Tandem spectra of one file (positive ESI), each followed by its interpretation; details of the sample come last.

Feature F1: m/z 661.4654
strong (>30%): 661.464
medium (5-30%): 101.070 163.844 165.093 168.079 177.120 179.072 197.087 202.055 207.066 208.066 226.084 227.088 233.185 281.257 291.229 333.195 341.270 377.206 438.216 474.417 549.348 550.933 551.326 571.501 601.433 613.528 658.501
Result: Ion formula probably C37H66NaO8+. Another ion of the same compound would help confirm this. RT = 700 s

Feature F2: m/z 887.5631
strong (>30%): 341.305 [C21H41O3+] 627.535 [C41H71O4+] 628.537
medium (5-30%): 131.087 169.194 [C12H25+] 175.149 [C13H19+] 176.153 184.073 [C9H12O4+•] 215.177 216.181 218.061 245.230 249.099 269.226 [C20H29+] 279.078 [C14H16O4P+] 321.971 [C9H7O11P+•] 339.326 [C22H43O2+] 342.308 487.183 494.573 533.400 575.502 [C37H67O4+] 583.520 [C36H72O3P+] 605.557 610.263 629.550 [C41H73O4+] 711.514 884.679
Result: Probably PI 38:4, C47H83O13P, as [M+H]+. RT = 527 s

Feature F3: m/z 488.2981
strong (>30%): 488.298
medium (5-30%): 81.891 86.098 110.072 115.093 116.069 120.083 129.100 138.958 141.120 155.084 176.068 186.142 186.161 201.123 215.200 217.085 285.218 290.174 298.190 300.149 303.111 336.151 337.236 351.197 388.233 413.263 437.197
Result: Ion formula probably C26H43NNaO6+. A better scan would help confirm this. RT = 299 s

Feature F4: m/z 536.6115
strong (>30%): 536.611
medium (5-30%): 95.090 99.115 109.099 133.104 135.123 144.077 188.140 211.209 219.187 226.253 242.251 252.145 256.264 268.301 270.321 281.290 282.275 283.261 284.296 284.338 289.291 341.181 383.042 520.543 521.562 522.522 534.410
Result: Ion formula probably C37H78N+. Much of the strong signal is not assigned to this ion. RT = 602 s

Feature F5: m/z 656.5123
strong (>30%): 225.076 [C11H13O5+]
medium (5-30%): 118.085 137.133 166.096 179.068 189.143 197.081 [C10H13O4+] 200.107 [C13H14NO+] 205.104 207.066 [C11H11O4+] 209.111 226.083 [C11H14O5+•] 227.088 243.094 258.770 282.138 293.176 [C17H25O4+] 355.207 373.313 432.286 461.470 [C32H61O+ loss of C5H9NO7] 477.336 515.443 [C34H59O3+ loss of C3H11NO5] 530.343 546.365 611.467 613.504 [C36H69O7+ loss of HNCO] 624.398
Result: Likely formula C37H66O8 ([M+NH4]+, ion C37H70NO8+). Class: Carboxylic acids and derivatives. A better scan would help confirm this. RT = 700 s

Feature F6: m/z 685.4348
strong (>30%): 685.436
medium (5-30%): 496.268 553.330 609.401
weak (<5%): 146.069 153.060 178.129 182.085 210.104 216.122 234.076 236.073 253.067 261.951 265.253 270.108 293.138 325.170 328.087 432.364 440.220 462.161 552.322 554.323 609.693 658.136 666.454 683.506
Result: Ion formula C42H63NaO4P+; adduct and structure open. Another ion of the same compound would help confirm this. RT = 633 s

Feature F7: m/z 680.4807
strong (>30%): 495.265 [C30H40O4P+ loss of C12H27N] 551.326 [C34H48O4P+ loss of C8H19N] 552.330 607.389 [C38H56O4P+ loss of C4H11N] 608.397 [C38H57O4P+•] 663.456 [C42H64O4P+ loss of NH3] 664.459 [C42H65O4P+•]
medium (5-30%): 125.009 163.073 163.203 181.050 184.076 [C12H10NO+] 185.079 185.115 209.085 251.101 253.067 259.201 337.158 439.203 [C26H32O4P+] 486.025 496.271 497.280 [C30H42O4P+ loss of C12H25N] 529.362 553.328 607.486 609.388 665.456 [C41H64NO4P+•]
Result: [M+NH4]+ of C42H63O4P; a weak lead is Tris(2,4-di-tert-butylphenyl)phosphate, CC(C)(C)c1ccc(OP(=O)(Oc2ccc(C(C)(C)C)cc2C(C)(C)C)Oc2ccc(C(C)(C)C)cc2C(C)(C)C)c(C(C)(C)C)c1 or something close to it. Class: Organic phosphoric acids and derivatives. RT = 634 s.
Structure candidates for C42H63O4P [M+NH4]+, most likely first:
43% Tris(2,4-di-tert-butylphenyl)phosphate, CC(C)(C)c1ccc(OP(=O)(Oc2ccc(C(C)(C)C)cc2C(C)(C)C)Oc2ccc(C(C)(C)C)cc2C(C)(C)C)c(C(C)(C)C)c1
57% not listed

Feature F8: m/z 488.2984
strong (>30%): 488.300 [C26H43NNaO6+ precursor]
medium (5-30%): 97.943 110.076 120.078 [C6H11NNa+] 126.054 [C6H8NO2+] 130.087 [C6H12NO2+] 138.064 156.110 178.132 195.077 [C12H12NaO+] 207.119 224.163 [C11H23NNaO2+] 226.163 227.088 [C9H16NaO5+] 231.126 [C14H17NO2+•] 234.919 251.120 255.105 267.179 [C12H27O6+] 269.100 318.662 327.138 405.180 413.269 [C26H37O4+ loss of H6NNaO2] 414.284 431.308 432.298 470.287 [C26H41NNaO5+ loss of H2O]
Result: Ion formula probably C26H43NNaO6+. Class: Steroids and steroid derivatives. RT = 300 s

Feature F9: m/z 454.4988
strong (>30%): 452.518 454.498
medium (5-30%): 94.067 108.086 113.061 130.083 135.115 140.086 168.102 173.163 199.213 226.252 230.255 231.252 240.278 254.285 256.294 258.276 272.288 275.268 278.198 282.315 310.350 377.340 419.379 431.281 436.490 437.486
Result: Ion formula probably C30H64NO+. RT = 660 s

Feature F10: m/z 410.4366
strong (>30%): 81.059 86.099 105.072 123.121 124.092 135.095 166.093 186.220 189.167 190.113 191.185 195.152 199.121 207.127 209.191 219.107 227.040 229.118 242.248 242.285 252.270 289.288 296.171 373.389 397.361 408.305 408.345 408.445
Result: Ion formula probably C27H56NO+. A better scan would help confirm this. RT = 694 s

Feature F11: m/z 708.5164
strong (>30%): 184.074 [C12H10NO+] 706.525
medium (5-30%): 125.094 132.104 137.078 176.132 177.112 185.074 205.106 [C9H17O5+] 239.235 279.086 [C14H15O6+] 280.198 291.225 370.158 386.184 400.248 [C17H39NO7P+] 460.028 548.402 550.522 551.335 [C27H52O9P+ loss of C10H23N] 569.488 607.389 608.404 611.600 652.428 664.452 [C34H67NO9P+ loss of C3H8] 685.427 705.492
Result: A weak lead: PS O-31:0, C37H74NO9P, [M+H]+. RT = 665 s

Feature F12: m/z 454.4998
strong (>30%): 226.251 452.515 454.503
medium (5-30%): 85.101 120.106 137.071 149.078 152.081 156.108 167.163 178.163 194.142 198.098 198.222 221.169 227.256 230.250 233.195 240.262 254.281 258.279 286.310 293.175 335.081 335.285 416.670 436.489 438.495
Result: Mass differences fit H2O to 436.489. Fragments with one fitting formula: 85.101 C6H13+. Formula: undetermined. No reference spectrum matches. RT = 643 s

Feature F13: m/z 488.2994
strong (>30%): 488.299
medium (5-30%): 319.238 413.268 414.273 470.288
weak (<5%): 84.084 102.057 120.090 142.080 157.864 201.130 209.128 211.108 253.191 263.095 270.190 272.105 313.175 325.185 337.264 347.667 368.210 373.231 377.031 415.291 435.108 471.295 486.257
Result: Ion formula C26H43NNaO6+; adduct and structure open. A better scan would help confirm this. RT = 306 s

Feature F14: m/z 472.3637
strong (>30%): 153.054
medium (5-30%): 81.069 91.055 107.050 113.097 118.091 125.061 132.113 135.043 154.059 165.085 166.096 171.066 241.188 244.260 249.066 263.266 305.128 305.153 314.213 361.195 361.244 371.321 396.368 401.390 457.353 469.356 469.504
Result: Fragments with one fitting formula: 132.113 C5H14N3O+, 113.097 C7H13O+, 107.050 C7H7O+, 91.055 C7H7+, 81.069 C6H9+. Formula: undetermined. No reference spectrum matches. RT = 587 s

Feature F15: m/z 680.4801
strong (>30%): 495.266 [C30H40O4P+ loss of C12H27N] 551.328 [C34H48O4P+ loss of C8H19N] 552.330 607.390 [C38H56O4P+ loss of C4H11N] 608.392 663.453 [C42H64O4P+ loss of NH3] 664.456
medium (5-30%): 439.207 496.267 553.335 665.459
weak (<5%): 440.208 609.398
Result: [M+NH4]+ of C42H63O4P, probably Tris(2,4-di-tert-butylphenyl)phosphate, CC(C)(C)c1ccc(OP(=O)(Oc2ccc(C(C)(C)C)cc2C(C)(C)C)Oc2ccc(C(C)(C)C)cc2C(C)(C)C)c(C(C)(C)C)c1. Class: Organic phosphoric acids and derivatives. RT = 638 s.
Structure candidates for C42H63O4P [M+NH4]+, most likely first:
82% Tris(2,4-di-tert-butylphenyl)phosphate, CC(C)(C)c1ccc(OP(=O)(Oc2ccc(C(C)(C)C)cc2C(C)(C)C)Oc2ccc(C(C)(C)C)cc2C(C)(C)C)c(C(C)(C)C)c1
18% not listed

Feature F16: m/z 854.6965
strong (>30%): 184.074 [C5H15NO4P+]
medium (5-30%): 146.979 183.833 185.074 204.080 [C15H10N+] 264.270 494.567 [C34H72N+] 595.362 734.569 735.571 756.552 757.551 758.556 852.687 854.706 [C50H97NO7P+ precursor]
weak (<5%): 89.063 183.922 329.205 401.234 478.330 [C24H49NO6P+] 505.342 743.547 796.621 [C46H87NO7P+ loss of C4H10]
Result: Ion formula probably C50H97NO7P+. A better scan would help confirm this. RT = 492 s

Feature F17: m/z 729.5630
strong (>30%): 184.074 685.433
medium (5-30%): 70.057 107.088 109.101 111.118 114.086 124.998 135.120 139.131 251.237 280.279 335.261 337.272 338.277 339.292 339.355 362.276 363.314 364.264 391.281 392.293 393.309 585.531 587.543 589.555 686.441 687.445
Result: Ion formula probably C41H79NO7P+. The selected precursor is its M+1 isotope peak. RT = 659 s

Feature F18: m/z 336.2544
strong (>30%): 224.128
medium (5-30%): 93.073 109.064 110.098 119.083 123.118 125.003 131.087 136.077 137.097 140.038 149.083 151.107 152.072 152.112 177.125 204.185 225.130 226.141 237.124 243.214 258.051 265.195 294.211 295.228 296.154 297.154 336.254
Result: Ion formula C20H34NO3+; adduct and structure open. RT = 500 s

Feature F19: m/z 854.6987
strong (>30%): 184.074 [C5H15NO4P+]
medium (5-30%): 146.980 185.076 186.074 204.088 283.994 322.017 348.290 [C22H38NO2+] 367.200 367.394 [C25H51O+] 377.263 494.559 734.569 735.566 756.551 757.567
weak (<5%): 133.081 164.007 168.070 183.103 191.146 201.106 346.256 483.238 545.394 [C30H58O6P+] 593.482 758.543 768.575
Result: Probably PC O-42:3, C50H96NO7P, as [M+H]+. RT = 500 s

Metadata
Organism listed for the study: Pseudomonas aeruginosa group
MS platform: maXis
Run details: health: cystic fibrosis; material: sputum (uncultured)
Project: WinCF pH Experiments
